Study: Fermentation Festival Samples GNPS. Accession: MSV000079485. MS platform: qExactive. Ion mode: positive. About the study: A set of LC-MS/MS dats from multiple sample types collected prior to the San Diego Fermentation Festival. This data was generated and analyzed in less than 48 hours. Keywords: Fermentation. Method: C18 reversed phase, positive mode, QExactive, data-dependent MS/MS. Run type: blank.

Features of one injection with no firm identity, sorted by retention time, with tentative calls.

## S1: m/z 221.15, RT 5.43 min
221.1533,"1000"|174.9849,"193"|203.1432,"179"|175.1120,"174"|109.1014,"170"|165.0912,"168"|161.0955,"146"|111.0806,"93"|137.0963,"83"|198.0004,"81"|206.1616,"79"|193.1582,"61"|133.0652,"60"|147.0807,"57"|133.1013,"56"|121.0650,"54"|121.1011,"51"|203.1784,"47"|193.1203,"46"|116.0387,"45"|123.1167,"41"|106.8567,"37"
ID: Fragments with one fitting formula: 123.1167 C9H15+, 109.1014 C8H13+.

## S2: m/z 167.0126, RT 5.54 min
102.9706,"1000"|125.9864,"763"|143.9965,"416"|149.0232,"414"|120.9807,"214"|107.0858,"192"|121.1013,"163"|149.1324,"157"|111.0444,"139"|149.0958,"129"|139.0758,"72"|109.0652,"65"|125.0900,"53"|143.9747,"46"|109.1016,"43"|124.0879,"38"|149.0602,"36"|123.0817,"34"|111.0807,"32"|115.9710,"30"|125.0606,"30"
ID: Likely metal adduct ion. Estimated probability 0.58.

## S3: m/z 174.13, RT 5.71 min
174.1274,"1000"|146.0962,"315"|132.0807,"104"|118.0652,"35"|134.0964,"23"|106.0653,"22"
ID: No annotation.

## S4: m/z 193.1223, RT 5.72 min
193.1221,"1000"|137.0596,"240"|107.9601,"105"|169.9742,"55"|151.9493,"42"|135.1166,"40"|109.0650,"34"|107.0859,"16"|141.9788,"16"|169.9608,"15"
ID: Fragments with one fitting formula: 135.1166 C10H15+, 107.0859 C8H11+.

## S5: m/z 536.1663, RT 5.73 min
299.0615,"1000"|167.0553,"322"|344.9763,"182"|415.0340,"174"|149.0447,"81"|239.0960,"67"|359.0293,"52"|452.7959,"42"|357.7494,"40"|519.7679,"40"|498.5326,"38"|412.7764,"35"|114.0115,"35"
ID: Likely siloxane background ion. Estimated probability 0.95.

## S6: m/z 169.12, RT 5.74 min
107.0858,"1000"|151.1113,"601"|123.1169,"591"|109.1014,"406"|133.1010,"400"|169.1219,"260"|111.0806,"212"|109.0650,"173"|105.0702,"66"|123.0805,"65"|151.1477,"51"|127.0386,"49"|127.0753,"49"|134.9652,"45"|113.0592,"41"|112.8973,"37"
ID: Unknown.

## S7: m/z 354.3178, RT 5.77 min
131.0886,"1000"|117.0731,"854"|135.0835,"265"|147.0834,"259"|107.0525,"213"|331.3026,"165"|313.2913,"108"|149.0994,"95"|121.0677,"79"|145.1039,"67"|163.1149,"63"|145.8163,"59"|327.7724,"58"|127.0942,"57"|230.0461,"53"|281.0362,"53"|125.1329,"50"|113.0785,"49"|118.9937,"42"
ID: Fragments with one fitting formula: 125.1329 C9H17+.

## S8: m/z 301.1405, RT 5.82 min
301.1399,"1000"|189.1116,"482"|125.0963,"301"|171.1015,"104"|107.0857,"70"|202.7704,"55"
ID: Fragments with one fitting formula: 107.0857 C8H11+.

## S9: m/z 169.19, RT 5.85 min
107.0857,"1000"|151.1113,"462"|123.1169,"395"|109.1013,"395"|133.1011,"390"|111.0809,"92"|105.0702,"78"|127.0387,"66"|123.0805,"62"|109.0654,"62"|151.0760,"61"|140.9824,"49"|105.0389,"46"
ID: No annotation.

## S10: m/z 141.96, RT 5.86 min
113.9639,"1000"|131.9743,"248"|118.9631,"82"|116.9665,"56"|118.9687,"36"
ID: Likely inorganic or metal-containing ion. Estimated probability 0.80.

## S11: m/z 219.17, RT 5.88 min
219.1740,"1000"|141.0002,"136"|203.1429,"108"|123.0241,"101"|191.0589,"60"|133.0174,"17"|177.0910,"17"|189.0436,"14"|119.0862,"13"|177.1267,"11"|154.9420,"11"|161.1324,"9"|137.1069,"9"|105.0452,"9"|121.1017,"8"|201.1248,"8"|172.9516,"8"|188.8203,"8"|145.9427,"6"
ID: No confident match or formula.

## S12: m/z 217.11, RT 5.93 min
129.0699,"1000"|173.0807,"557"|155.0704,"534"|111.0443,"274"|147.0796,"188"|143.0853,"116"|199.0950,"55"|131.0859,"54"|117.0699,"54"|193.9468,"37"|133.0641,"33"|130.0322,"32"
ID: Fragments with one fitting formula: 143.0853 C11H11+.

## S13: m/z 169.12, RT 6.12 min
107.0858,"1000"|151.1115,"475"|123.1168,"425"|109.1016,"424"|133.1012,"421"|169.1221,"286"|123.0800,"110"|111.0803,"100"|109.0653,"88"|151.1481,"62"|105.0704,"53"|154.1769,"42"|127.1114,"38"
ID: Unassigned.

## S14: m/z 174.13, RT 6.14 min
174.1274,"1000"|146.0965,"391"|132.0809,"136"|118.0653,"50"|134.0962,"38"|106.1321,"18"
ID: Unknown.

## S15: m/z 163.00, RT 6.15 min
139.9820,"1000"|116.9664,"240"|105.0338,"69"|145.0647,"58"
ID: Likely inorganic or metal-containing ion. Estimated probability 0.80.

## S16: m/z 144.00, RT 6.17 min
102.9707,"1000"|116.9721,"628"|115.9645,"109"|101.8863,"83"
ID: Likely inorganic or metal-containing ion. Estimated probability 0.80.

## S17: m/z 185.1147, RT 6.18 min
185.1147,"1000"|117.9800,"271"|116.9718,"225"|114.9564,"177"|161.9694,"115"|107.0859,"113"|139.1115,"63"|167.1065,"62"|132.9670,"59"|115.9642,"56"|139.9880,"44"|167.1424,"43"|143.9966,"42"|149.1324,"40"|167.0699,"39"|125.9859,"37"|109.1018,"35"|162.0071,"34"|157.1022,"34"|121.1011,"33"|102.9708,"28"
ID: No confident match or formula.

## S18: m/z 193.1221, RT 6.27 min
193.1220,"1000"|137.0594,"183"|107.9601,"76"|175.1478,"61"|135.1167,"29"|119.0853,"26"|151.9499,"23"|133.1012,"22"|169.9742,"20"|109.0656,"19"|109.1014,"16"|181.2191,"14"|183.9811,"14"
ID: Fragments with one fitting formula: 135.1167 C10H15+, 133.1012 C10H13+, 119.0853 C9H11+, 109.1014 C8H13+, 109.0656 C7H9O+.

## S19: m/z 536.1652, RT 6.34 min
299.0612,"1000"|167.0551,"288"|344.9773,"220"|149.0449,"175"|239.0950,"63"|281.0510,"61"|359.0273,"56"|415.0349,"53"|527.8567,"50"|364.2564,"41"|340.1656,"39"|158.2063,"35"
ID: Likely siloxane background ion. Estimated probability 0.95.
